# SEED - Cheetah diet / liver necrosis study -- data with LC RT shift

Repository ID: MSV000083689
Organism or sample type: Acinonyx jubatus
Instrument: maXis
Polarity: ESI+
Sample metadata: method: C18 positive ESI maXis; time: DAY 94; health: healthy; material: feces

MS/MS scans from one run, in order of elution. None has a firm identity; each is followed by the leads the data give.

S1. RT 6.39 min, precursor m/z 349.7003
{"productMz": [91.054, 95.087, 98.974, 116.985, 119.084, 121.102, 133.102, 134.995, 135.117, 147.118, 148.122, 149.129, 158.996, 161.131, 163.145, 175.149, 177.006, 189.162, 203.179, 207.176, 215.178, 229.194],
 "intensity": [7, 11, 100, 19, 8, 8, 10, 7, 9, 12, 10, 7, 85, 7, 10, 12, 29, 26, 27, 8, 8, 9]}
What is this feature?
Small ions: 135.117 C10H15+, 91.054 C7H7+. Formula: undetermined. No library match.

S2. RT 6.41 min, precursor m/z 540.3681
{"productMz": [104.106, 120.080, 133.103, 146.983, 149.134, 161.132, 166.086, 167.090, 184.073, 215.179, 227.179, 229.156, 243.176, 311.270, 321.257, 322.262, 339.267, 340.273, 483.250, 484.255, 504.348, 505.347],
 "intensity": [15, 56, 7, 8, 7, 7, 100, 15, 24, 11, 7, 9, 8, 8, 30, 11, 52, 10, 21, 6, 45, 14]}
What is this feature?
[M+H]+ of C33H49NO5, probably Phe-DCA, CC(CCC(=O)NC(Cc1ccccc1)C(=O)O)C1CCC2C3CCC4CC(O)CCC4(C)C3CC(O)C12C. Class: Steroids and steroid derivatives.
Structure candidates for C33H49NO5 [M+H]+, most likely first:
- Phe-DCA, CC(CCC(=O)NC(Cc1ccccc1)C(=O)O)C1CCC2C3CCC4CC(O)CCC4(C)C3CC(O)C12C, p=71%
- Phenylalanine conjugated chenodeoxycholic acid, CC(CCC(=O)NC(Cc1ccccc1)C(=O)O)C1CCC2C3C(O)CC4CC(O)CCC4(C)C3CCC12C, p=4%
- other, p=25%
Assigned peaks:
- 504.348 C33H46NO3+ (2 H2O lost)
- 339.267 C24H35O+
- 321.257 C24H33+
- 227.179 C17H23+
- 215.179 C16H23+
- 184.073 C9H12O4+•
- 166.086 C9H12NO2+ (*NC(Cc1ccccc1)C(=O)O)
- 161.132 C12H17+
- 120.080 C8H10N+ phenylalanine immonium
- 104.106 C5H14NO+

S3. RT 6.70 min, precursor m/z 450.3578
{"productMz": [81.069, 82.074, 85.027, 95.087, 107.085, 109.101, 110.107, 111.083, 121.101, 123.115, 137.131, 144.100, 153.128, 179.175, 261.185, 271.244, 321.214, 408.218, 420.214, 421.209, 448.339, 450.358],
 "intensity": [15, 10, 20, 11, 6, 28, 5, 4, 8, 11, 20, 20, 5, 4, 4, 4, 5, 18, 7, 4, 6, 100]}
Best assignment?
Composition C27H48NO4+; not identified further.

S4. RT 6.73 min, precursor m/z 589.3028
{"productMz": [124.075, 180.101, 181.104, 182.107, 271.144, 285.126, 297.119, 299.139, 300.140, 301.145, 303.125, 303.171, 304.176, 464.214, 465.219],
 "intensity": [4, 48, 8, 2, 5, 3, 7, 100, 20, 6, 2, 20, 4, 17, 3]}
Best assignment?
[M+H]+ of C33H40N4O6; a weak lead is C=CC1=C(C)C(Cc2[nH]c(Cc3[nH]c(C=C4NC(=O)C(C)=C4CC)c(C)c3CCC(=O)O)c(CCC(=O)O)c2C)NC1=O or something close to it. Class: Tetrapyrroles and derivatives.
Assigned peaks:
- 303.171 C17H23N2O3+
- 299.139 C17H19N2O3+
- 297.119 C12H17N4O5+
- 271.144 C16H19N2O2+
- 180.101 C10H14NO2+
- 124.075 C7H10NO+

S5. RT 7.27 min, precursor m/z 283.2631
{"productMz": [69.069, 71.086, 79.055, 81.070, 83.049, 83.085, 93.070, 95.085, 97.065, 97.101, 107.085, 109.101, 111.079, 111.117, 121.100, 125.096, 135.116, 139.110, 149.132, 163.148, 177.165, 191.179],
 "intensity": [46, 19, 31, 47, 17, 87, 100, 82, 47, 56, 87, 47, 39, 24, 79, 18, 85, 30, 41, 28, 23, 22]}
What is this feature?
Likely formula C18H34O2 ([M+H]+, ion C18H35O2+). Class: Fatty Acyls.
Assigned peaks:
- 149.132 C11H17+
- 135.116 C10H15+
- 125.096 C8H13O+
- 121.100 C9H13+
- 111.117 C8H15+
- 109.101 C8H13+
- 107.085 C8H11+
- 97.101 C7H13+
- 97.065 C6H9O+
- 95.085 C7H11+
- 93.070 C7H9+
- 83.085 C6H11+
- 83.049 C5H7O+
- 81.070 C6H9+
- 79.055 C6H7+
- 71.086 C5H11+
- 69.069 C5H9+

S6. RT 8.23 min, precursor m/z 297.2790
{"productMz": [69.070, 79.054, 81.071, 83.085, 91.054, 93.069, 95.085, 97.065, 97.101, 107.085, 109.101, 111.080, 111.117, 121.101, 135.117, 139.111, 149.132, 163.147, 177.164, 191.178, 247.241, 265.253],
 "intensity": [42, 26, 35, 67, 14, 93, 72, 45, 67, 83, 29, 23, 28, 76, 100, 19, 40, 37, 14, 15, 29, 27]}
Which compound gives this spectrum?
Likely formula C19H36O2 ([M+H]+, ion C19H37O2+). Class: Fatty Acyls.
Assigned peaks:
- 247.241 C18H31+ (CH6O2 lost)
- 163.147 C12H19+
- 149.132 C11H17+
- 139.111 C9H15O+
- 135.117 C10H15+
- 121.101 C9H13+
- 111.117 C8H15+
- 111.080 C7H11O+
- 109.101 C8H13+
- 107.085 C8H11+
- 97.101 C7H13+
- 97.065 C6H9O+
- 95.085 C7H11+
- 93.069 C7H9+
- 91.054 C7H7+
- 83.085 C6H11+
- 79.054 C6H7+
- 69.070 C5H9+

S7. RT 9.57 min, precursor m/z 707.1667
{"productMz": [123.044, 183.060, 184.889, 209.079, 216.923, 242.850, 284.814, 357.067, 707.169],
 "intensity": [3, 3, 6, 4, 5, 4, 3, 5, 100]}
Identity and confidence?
Reads as siloxane background ion. A better scan would help confirm this.

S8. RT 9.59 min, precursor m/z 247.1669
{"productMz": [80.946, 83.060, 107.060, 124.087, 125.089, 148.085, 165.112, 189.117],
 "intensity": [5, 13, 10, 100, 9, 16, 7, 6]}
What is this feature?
Tentative composition C12H19N6+.
Assigned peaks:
- 165.112 C8H13N4+ (C4H6N2 lost)
- 124.087 C6H10N3+
- 107.060 C6H7N2+
- 83.060 C4H7N2+

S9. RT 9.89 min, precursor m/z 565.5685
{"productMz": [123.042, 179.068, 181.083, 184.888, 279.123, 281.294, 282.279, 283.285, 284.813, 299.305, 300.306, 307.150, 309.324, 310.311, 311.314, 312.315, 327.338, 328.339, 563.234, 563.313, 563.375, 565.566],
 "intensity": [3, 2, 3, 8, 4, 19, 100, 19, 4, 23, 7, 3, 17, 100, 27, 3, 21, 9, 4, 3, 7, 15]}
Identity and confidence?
Tentative composition C36H73N2O2+. The call may need more than this one scan.

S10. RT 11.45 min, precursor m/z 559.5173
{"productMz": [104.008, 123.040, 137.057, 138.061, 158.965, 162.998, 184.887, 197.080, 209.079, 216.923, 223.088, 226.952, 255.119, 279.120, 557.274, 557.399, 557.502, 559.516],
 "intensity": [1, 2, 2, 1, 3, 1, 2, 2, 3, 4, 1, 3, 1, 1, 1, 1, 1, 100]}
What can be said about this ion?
Reads as inorganic or metal-containing ion. A better scan would help confirm this.

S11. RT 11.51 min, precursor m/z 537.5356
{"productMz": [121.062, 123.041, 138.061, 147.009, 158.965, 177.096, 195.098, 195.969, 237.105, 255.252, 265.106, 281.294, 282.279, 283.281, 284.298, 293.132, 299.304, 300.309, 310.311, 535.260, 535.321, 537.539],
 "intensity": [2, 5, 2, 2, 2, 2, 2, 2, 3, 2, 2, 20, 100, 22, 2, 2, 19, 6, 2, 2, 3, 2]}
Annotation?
Likely formula C34H68N2O2 ([M+H]+, ion C34H69N2O2+). A better scan would help confirm this.
Structure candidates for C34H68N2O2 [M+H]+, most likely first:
- N-[2-(hexadecanoylamino)ethyl]hexadecanamide, CCCCCCCCCCCCCCCC(=O)NCCNC(=O)CCCCCCCCCCCCCCC, p=32%
- 2-hexyl-N-[2-(2-hexyldecanoylamino)ethyl]decanamide, CCCCCCCCC(CCCCCC)C(=O)NCCNC(=O)C(CCCCCC)CCCCCCCC, p=5%
- other, p=63%
Assigned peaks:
- 537.539 C34H69N2O2+ precursor
- 299.304 C18H39N2O+
- 282.279 C18H36NO+
- 281.294 C18H37N2+

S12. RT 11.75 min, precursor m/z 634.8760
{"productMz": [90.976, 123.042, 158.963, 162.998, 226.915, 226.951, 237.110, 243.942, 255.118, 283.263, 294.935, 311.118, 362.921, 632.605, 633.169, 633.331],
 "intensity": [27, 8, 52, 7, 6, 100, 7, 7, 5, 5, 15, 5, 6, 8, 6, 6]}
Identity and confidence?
Reads as inorganic or metal-containing ion.

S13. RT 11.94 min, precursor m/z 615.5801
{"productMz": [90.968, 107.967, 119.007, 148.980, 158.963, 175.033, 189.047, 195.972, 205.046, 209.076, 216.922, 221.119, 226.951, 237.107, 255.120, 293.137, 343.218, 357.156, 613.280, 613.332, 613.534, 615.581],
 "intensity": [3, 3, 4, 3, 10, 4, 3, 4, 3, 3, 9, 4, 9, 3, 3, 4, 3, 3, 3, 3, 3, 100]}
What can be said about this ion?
Reads as inorganic or metal-containing ion. A better scan would help confirm this.

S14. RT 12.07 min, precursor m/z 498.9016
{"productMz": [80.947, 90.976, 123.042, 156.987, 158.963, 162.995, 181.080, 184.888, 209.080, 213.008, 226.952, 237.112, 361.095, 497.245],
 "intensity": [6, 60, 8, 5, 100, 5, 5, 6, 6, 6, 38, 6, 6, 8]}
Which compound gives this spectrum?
Likely salt cluster ion: C7H3O10F6Na6+.

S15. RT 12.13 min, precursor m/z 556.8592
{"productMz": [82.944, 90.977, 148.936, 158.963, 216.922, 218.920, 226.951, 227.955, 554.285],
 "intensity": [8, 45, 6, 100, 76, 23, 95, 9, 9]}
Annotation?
Reads as inorganic or metal-containing ion.

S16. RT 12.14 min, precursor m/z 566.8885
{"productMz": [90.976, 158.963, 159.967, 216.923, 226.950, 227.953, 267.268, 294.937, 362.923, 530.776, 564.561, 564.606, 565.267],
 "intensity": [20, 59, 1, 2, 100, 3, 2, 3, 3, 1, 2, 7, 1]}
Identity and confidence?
Reads as inorganic or metal-containing ion.

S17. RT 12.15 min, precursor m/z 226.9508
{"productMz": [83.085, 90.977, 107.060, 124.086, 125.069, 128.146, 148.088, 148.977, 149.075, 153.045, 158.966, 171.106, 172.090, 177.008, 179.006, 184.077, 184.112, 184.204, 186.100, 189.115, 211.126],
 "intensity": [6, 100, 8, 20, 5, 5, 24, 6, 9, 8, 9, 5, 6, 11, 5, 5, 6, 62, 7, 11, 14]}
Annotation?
Reads as inorganic or metal-containing ion. A better scan would help confirm this.

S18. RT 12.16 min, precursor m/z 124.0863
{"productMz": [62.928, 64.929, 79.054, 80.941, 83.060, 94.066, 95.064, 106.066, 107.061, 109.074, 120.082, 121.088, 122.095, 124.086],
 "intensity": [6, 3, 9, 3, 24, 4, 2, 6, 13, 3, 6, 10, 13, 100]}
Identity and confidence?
Composition C6H10N3+; not identified further.

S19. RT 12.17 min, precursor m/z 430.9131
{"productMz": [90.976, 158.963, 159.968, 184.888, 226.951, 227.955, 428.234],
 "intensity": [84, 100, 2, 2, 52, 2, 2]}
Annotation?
Likely salt cluster ion: C6H6O12Na7+.

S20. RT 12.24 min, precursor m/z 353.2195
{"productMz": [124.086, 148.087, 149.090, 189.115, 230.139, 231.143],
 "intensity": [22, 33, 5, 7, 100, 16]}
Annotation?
Likely magnesium adduct ion: MgC13H35N3O4S+. A better scan would help confirm this.

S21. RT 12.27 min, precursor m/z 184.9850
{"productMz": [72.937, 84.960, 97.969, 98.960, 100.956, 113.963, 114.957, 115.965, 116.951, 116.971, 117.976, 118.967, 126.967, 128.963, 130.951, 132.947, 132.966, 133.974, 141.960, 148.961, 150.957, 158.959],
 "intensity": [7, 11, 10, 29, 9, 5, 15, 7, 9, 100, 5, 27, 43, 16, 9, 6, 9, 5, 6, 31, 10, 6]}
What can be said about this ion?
Reads as inorganic or metal-containing ion.

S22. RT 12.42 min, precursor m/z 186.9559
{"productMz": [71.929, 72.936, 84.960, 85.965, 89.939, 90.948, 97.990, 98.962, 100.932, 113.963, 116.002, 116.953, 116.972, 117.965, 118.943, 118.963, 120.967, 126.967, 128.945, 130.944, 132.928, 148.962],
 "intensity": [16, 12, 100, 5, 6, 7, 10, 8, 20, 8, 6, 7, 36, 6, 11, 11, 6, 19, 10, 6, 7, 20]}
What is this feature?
Reads as inorganic or metal-containing ion.

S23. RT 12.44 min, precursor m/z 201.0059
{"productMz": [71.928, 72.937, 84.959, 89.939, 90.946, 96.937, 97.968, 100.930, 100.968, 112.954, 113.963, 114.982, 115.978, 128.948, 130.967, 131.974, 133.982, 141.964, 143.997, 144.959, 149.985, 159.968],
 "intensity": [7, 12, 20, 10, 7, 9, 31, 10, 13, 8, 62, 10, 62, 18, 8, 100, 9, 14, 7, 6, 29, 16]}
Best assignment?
Reads as inorganic or metal-containing ion.
